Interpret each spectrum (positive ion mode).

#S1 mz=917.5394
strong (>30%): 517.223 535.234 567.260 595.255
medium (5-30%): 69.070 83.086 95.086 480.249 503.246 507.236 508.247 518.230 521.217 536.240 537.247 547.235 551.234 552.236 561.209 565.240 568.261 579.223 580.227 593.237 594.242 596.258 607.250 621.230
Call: Fragments with one fitting formula: 95.086 C7H11+, 83.086 C6H11+, 69.070 C5H9+. No confident formula. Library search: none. RT 652 s.

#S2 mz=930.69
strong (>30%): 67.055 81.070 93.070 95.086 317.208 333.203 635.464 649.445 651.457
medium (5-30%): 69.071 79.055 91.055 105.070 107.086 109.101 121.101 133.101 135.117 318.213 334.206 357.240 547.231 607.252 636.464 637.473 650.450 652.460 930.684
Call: Best ion formula, uncertain: C57H94NaO8+. RT 653 s.

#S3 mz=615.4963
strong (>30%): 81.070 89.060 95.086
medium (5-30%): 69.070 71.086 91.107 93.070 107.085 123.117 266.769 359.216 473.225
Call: Fragments with one fitting formula: 123.117 C9H15+, 107.085 C8H11+, 95.086 C7H11+, 93.070 C7H9+, 89.060 C4H9O2+, 81.070 C6H9+, 71.086 C5H11+, 69.070 C5H9+. Commonly read as 89.060 (polyethylene glycol unit), though other structures fit. No confident formula. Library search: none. RT 653 s.

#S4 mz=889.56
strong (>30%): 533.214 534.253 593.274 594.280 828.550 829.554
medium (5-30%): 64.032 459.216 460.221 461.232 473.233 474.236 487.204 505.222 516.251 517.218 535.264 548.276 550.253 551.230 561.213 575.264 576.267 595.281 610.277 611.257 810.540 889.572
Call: No confident formula. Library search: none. RT 655 s.

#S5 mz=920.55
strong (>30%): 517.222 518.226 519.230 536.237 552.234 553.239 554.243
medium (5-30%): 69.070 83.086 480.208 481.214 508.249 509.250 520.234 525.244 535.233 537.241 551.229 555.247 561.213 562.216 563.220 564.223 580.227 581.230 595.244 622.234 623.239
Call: Fragments with one fitting formula: 83.086 C6H11+, 69.070 C5H9+. No confident formula. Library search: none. RT 656 s.

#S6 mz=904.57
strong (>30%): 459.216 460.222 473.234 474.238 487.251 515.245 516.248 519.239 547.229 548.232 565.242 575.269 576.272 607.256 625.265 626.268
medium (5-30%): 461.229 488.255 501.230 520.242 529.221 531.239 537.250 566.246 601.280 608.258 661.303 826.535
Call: C55H75N4O7+; most likely C55H74N4O7 as [M+H]+. No structure assigned. What was isolated is the M+1 isotope of that ion. (p = 0.76). RT 657 s.

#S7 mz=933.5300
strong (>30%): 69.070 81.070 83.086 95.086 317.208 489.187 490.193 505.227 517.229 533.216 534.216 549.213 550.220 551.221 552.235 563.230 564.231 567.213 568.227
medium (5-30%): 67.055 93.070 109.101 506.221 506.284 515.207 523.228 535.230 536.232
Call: Fragments with one fitting formula: 109.101 C8H13+, 95.086 C7H11+, 93.070 C7H9+, 83.086 C6H11+, 81.070 C6H9+, 69.070 C5H9+, 67.055 C5H7+. No confident formula. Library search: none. RT 659 s.

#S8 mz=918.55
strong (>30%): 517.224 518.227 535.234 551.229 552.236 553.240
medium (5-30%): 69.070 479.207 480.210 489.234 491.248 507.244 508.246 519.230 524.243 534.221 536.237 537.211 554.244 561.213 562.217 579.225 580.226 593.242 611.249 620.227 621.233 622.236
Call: Fragments with one fitting formula: 69.070 C5H9+. No confident formula. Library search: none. RT 659 s.

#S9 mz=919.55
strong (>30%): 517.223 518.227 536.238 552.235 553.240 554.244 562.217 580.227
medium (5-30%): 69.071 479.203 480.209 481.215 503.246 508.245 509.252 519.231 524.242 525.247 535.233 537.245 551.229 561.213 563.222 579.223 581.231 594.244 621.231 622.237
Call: Best ion formula, uncertain: C55H73N4O8+. Class: Tetrapyrroles and derivatives. What was isolated is the M+2 isotope of that ion. (p = 0.68). RT 659 s.

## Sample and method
Organism or sample type: Euphorbiaceae
Mass spectrometer: Q-Exactive Plus
Preparation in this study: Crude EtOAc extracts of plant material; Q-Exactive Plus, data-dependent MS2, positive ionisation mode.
Method: Q-Exactive Plus, ddMS2, positive mode
Setting: New Caledonia
Extract: ethyl acetate
Material: plant crude extract
Study: New Caledonian Euphorbiaceae part1
